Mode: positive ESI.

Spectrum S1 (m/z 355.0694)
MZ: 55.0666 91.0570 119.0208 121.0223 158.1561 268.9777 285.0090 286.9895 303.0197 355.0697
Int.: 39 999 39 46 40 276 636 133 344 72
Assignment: Reads as siloxane background ion. This scan alone may not settle the call. Eluted at 0.1 min.

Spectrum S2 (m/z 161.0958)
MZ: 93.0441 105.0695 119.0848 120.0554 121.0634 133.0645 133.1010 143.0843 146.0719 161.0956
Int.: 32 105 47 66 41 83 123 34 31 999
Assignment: The ion is C11H13O+. This scan alone may not settle the call. Eluted at 0.2 min.
Fragment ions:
m/z 105.0695 C8H9+ (C3H4O lost)
m/z 119.0848 C9H11+ (C2H2O lost)
m/z 133.0645 C9H9O+ (C2H4 lost)
m/z 133.1010 C10H13+ (CO lost)
m/z 143.0843 C11H11+ (H2O lost)
m/z 146.0719 C10H10O+•
m/z 161.0956 C11H13O+ precursor

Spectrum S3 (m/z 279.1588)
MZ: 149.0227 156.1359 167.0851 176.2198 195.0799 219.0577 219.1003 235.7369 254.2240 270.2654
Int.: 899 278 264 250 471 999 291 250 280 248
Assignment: C16H23O4+; most likely C16H22O4 as [M+H]+. No structure assigned. Eluted at 0.4 min.

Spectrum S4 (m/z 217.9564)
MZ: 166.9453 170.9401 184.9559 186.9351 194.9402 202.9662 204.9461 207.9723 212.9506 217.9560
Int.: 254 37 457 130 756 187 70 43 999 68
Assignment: Reads as inorganic or metal-containing ion. Eluted at 0.6 min.

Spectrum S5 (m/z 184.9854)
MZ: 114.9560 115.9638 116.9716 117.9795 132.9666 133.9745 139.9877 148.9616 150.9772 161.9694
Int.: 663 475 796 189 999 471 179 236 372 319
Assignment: Reads as inorganic or metal-containing ion. Eluted at 0.7 min.

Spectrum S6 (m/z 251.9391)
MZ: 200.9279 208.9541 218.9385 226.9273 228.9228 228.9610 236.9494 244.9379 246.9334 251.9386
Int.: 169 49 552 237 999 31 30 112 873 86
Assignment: Reads as inorganic or metal-containing ion. Eluted at 0.7 min.

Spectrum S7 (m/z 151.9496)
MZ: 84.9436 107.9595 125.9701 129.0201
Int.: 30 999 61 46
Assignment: Reads as inorganic or metal-containing ion. Eluted at 0.7 min.

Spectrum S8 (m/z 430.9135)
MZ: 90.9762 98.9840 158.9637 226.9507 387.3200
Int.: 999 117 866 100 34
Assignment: Probably not a sample metabolite as such: salt cluster ion, C6H6O12Na7+. Eluted at 0.7 min.

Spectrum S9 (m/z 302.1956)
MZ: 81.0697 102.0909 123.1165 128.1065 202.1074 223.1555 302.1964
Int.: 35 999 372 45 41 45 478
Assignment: [M+H]+ of C15H27NO5; best candidate, uncertain: CC1(C)CC(OC(=O)CCC(=O)O)CC(C)(C)N1CCO. Eluted at 0.8 min.
Fragment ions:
m/z 102.0909 C5H12NO+
m/z 123.1165 C9H15+ (C6H13NO5 lost)
m/z 128.1065 C7H14NO+ (C8H14O4 lost)
m/z 202.1074 C9H16NO4+ (C6H12O lost)
m/z 302.1964 C15H28NO5+ precursor
Structure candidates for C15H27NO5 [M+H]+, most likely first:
CC1(C)CC(OC(=O)CCC(=O)O)CC(C)(C)N1CCO: 65%
CC1(C)CC(O)CC(C)(C)N1CCOC(=O)CCC(=O)O: 5%
CCON1C(C)(C)CC(OC(=O)CCC(=O)O)CC1(C)C: 4%
CC(O)N1C(C)(C)CC(OC(=O)CCC(=O)O)CC1(C)C: 3%
other: 23%

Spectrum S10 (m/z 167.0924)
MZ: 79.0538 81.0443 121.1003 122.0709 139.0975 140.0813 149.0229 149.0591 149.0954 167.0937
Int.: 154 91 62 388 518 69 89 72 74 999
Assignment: C7H11N4O+; most likely C7H10N4O as [M+H]+. No structure assigned. Eluted at 1.0 min.
Fragment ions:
m/z 81.0443 C4H5N2+ (C3H6N2O lost)
m/z 122.0709 C6H8N3+ (CH3NO lost)
m/z 139.0975 C6H11N4+ (CO lost)
m/z 140.0813 C6H10N3O+ (HCN lost)
m/z 149.0591 C7H7N3O+•
m/z 167.0937 C7H11N4O+ precursor
Structure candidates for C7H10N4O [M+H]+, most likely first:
4-amino-5-formamidomethyl-2-methylpyrimidine, Cc1ncc(CNC=O)c(N)n1: 49%
other: 51%

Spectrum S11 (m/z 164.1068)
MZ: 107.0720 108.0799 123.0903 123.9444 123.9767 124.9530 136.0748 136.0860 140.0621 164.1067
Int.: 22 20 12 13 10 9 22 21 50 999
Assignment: C10H14NO+; most likely C10H13NO as [M+H]+. No structure assigned. Eluted at 1.0 min.

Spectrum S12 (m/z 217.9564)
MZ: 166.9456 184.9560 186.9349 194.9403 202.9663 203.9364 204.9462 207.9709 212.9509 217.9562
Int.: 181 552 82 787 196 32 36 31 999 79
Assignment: Reads as inorganic or metal-containing ion. Eluted at 1.1 min.

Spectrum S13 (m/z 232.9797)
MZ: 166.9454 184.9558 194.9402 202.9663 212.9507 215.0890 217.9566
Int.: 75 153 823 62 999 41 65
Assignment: Reads as inorganic or metal-containing ion. Eluted at 1.2 min.

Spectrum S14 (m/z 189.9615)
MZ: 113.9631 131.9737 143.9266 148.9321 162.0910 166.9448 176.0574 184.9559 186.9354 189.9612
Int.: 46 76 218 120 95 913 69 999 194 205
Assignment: Reads as inorganic or metal-containing ion. Eluted at 1.2 min.

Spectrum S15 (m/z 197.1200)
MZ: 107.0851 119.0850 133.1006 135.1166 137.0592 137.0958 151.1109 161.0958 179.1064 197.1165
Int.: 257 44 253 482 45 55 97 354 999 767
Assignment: No confident match or formula. Eluted at 1.3 min.

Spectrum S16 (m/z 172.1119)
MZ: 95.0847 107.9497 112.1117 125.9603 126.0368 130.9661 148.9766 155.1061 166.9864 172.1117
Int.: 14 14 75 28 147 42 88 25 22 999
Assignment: Not annotated. Eluted at 1.4 min.

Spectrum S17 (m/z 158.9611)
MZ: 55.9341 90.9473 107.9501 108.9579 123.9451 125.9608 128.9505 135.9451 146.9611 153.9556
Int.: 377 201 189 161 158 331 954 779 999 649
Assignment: Reads as inorganic or metal-containing ion. Eluted at 1.5 min.

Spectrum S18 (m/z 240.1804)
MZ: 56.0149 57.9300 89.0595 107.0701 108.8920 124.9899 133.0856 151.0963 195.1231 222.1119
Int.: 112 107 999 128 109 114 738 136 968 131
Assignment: C10H26NO5+; most likely C10H22O5 as [M+NH4]+. No structure assigned. This scan alone may not settle the call. Eluted at 1.6 min.
Fragment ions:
m/z 89.0595 C4H9O2+ (C6H17NO3 lost)
m/z 107.0701 C4H11O3+ (C6H15NO2 lost)
m/z 151.0963 C6H15O4+ (C4H11NO lost)
m/z 195.1231 C8H19O5+ (C2H7N lost)
Structure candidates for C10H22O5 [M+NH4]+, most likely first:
3,6,9,12-Tetraoxatetradecan-1-ol, CCOCCOCCOCCOCCO: 39%
other: 61%

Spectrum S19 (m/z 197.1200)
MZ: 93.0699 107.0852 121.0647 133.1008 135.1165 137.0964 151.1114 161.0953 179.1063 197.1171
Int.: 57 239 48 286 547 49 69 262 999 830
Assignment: No confident match or formula. Eluted at 1.7 min.

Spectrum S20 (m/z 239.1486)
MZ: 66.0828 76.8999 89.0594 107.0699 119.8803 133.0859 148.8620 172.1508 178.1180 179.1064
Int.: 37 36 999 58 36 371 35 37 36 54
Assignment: Likely pentaethylene glycol, OCCOCCOCCOCCOCCO (C10H22O6, [M+H]+). Likely class: Organooxygen compounds. Eluted at 2.0 min.
Fragment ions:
m/z 89.0594 C4H9O2+ (piece *CCOCCO)
m/z 107.0699 C4H11O3+ (piece *OCCOCCO)
m/z 133.0859 C6H13O3+ (piece *CCOCCOCCO)
Structure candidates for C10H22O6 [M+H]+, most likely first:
pentaethylene glycol, OCCOCCOCCOCCOCCO: 87%
other: 13%

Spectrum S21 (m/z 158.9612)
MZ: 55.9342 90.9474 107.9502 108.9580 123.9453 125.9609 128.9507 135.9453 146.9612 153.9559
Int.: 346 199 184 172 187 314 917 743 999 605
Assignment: Reads as inorganic or metal-containing ion. Eluted at 2.0 min.

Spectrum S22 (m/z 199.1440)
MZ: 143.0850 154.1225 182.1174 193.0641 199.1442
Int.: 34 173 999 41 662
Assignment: C10H19N2O2+; most likely C10H18N2O2 as [M+H]+. No structure assigned. Eluted at 2.1 min.
Fragment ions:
m/z 154.1225 C9H16NO+ (CH3NO lost)
m/z 182.1174 C10H16NO2+ (NH3 lost)
m/z 199.1442 C10H19N2O2+ precursor

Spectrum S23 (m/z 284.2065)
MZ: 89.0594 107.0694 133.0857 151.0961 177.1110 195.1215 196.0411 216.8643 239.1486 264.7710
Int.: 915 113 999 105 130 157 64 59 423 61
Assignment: [M+NH4]+ of C12H26O6; best candidate, uncertain: 3,6,9,12,15-Pentaoxaheptadecan-1-ol, CCOCCOCCOCCOCCOCCO. Eluted at 2.2 min.
Fragment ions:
m/z 89.0594 C4H9O2+ (C8H21NO4 lost)
m/z 107.0694 C4H11O3+ (C8H19NO3 lost)
m/z 133.0857 C6H13O3+ (C6H17NO3 lost)
m/z 151.0961 C6H15O4+ (C6H15NO2 lost)
m/z 195.1215 C8H19O5+ (C4H11NO lost)
m/z 239.1486 C10H23O6+ (C2H7N lost)
Structure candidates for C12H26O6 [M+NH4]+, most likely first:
3,6,9,12,15-Pentaoxaheptadecan-1-ol, CCOCCOCCOCCOCCOCCO: 53%
other: 47%

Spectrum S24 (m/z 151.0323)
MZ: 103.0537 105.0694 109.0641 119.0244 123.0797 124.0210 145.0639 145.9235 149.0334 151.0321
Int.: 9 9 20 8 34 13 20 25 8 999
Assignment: Ion formula probably C7H7N2S+. Eluted at 2.5 min.

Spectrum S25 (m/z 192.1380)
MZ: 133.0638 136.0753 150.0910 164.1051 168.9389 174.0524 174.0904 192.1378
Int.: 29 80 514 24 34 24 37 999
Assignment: C12H18NO+; most likely C12H17NO as [M+H]+. No structure assigned. Eluted at 2.6 min.
Fragment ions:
m/z 133.0638 C9H9O+ (C3H9N lost)
m/z 136.0753 C8H10NO+ (C4H8 lost)
m/z 150.0910 C9H12NO+ (C3H6 lost)
m/z 192.1378 C12H18NO+ precursor

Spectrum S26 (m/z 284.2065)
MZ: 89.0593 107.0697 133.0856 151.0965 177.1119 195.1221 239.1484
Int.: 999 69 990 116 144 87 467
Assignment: [M+NH4]+ of C12H26O6; best candidate, uncertain: 3,6,9,12,15-Pentaoxaheptadecan-1-ol, CCOCCOCCOCCOCCOCCO. Eluted at 2.8 min.
Fragment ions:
m/z 89.0593 C4H9O2+ (C8H21NO4 lost)
m/z 107.0697 C4H11O3+ (C8H19NO3 lost)
m/z 133.0856 C6H13O3+ (C6H17NO3 lost)
m/z 151.0965 C6H15O4+ (C6H15NO2 lost)
m/z 195.1221 C8H19O5+ (C4H11NO lost)
m/z 239.1484 C10H23O6+ (C2H7N lost)
Structure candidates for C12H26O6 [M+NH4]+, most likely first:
3,6,9,12,15-Pentaoxaheptadecan-1-ol, CCOCCOCCOCCOCCOCCO: 54%
other: 46%

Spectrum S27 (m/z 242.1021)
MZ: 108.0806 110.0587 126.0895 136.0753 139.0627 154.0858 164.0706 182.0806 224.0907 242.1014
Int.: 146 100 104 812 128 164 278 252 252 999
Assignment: C11H16NO5+; most likely C11H15NO5 as [M+H]+. No structure assigned. Eluted at 3.0 min.
Fragment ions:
m/z 108.0806 C7H10N+ (C4H6O5 lost)
m/z 136.0753 C8H10NO+ (C3H6O4 lost)
m/z 139.0627 C7H9NO2+•
m/z 154.0858 C8H12NO2+ (C3H4O3 lost)
m/z 164.0706 C9H10NO2+ (C2H6O3 lost)
m/z 182.0806 C9H12NO3+ (C2H4O2 lost)
m/z 224.0907 C11H14NO4+ (H2O lost)
m/z 242.1014 C11H16NO5+ precursor

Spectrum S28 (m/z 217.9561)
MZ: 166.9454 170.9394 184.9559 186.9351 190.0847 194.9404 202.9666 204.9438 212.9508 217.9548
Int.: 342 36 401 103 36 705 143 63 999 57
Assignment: Reads as inorganic or metal-containing ion. Eluted at 3.1 min.

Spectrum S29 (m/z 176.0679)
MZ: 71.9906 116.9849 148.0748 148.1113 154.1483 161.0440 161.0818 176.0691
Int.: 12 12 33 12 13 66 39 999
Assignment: Ion formula probably C8H11NNaO2+. This scan alone may not settle the call. Eluted at 3.2 min.

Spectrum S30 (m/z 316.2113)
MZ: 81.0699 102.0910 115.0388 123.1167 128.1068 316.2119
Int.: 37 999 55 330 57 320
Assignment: C16H30NO5+; most likely C16H29NO5 as [M+H]+. No structure assigned. Likely class: Fatty Acyls. Eluted at 3.2 min.
Fragment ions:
m/z 102.0910 C5H12NO+
m/z 115.0388 C5H7O3+
m/z 123.1167 C9H15+ (C7H15NO5 lost)
m/z 128.1068 C7H14NO+ (C9H16O4 lost)
m/z 316.2119 C16H30NO5+ precursor
Structure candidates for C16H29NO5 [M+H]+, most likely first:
COC(=O)CCC(=O)OCCN1C(C)(C)CC(O)CC1(C)C: 11%
CC1(C)CC(OC(=O)CCCC(=O)O)CC(C)(C)N1CCO (in silico): 3%
COC(=O)CCC(=O)OC1CC(C)(C)N(CCO)C(C)(C)C1 (in silico): 3%
other: 83%

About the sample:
Instrument: Q Exactive
Sample metadata: run type: blank
Dataset: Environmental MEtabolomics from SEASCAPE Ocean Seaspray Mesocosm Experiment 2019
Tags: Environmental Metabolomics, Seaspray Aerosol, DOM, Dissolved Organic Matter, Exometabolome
